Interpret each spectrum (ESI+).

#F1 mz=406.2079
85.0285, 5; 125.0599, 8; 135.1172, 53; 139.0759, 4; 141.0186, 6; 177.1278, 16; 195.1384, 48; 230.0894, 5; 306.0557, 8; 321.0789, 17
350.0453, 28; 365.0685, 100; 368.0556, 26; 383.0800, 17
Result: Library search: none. No confident formula. Low-mass fragments fit 141.0186 C6H5O4+, 135.1172 C10H15+, 125.0599 C7H9O2+, 85.0285 C4H5O2+. CE 25.

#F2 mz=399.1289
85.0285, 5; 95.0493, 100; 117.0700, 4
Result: Composition C18H23O10+; not identified further. This scan alone may not settle the call. Estimated probability 0.95. CE 50.

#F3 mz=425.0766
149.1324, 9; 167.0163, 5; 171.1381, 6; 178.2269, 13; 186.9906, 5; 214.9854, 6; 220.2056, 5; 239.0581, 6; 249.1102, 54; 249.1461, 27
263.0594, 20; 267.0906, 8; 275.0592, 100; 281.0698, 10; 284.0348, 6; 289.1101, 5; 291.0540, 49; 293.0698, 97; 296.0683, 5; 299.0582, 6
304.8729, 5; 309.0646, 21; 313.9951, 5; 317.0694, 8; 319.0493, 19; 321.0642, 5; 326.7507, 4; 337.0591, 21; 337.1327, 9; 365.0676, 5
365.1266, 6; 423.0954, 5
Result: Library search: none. Tentative formulas, best first: C12H23N2NaO9PS+, score 0.09. Low-mass fragments fit 171.1381 C10H19O2+, 149.1324 C11H17+. CE 25.

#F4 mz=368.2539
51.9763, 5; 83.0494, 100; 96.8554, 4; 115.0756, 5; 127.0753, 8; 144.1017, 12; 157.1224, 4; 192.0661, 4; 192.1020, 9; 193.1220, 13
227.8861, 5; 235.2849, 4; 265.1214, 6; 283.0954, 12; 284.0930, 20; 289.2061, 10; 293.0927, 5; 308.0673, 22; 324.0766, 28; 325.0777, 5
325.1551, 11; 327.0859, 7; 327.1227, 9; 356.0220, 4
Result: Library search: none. No confident formula. Low-mass fragments fit 144.1017 C7H14NO2+, 127.0753 C7H11O2+, 115.0756 C6H11O2+, 83.0494 C5H7O+. CE 10.

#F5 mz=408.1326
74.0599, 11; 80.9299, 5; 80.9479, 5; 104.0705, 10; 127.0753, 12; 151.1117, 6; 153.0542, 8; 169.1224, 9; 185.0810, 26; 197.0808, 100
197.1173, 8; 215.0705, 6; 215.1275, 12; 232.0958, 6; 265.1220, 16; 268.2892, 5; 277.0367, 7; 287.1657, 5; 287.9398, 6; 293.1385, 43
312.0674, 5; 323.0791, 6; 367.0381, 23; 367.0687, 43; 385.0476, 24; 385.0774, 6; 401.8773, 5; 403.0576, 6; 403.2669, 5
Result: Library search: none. No confident formula. Low-mass fragments fit 169.1224 C10H17O2+, 151.1117 C10H15O+, 127.0753 C7H11O2+, 104.0705 C4H10NO2+, 74.0599 C3H8NO+. CE 25.

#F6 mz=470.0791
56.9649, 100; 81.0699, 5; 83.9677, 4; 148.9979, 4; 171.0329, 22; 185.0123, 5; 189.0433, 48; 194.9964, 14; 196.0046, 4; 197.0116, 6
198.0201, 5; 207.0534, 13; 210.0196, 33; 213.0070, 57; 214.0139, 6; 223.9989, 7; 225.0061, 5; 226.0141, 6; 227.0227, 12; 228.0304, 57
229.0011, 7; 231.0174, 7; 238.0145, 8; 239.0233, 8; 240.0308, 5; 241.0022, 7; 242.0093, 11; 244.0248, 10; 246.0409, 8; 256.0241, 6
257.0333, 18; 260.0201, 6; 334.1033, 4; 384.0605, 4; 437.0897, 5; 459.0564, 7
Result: Reads as calcium adduct ion (CaC18H24NO9S+). Estimated probability 0.55. CE 80.

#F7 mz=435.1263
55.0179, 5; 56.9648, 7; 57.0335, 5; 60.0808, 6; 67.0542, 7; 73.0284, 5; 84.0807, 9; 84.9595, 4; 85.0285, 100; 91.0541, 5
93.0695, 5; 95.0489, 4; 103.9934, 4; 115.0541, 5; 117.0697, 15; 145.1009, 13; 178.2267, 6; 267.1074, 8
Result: Best ion formula, uncertain: C19H24NaO10+. This scan alone may not settle the call. Estimated probability 0.75. CE 80.

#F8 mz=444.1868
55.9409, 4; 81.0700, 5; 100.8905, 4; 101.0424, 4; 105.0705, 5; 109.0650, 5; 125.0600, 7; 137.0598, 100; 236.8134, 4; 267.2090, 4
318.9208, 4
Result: Main product ions: 137.0598 C8H9O2+, 125.0600 C7H9O2+, 109.0650 C7H9O+, 105.0705 C8H9+, 81.0700 C6H9+. Best ion formula, uncertain: C20H30NO10+. Estimated probability 0.75. CE 60.

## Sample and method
Organism listed for the study: Homo sapiens
Title: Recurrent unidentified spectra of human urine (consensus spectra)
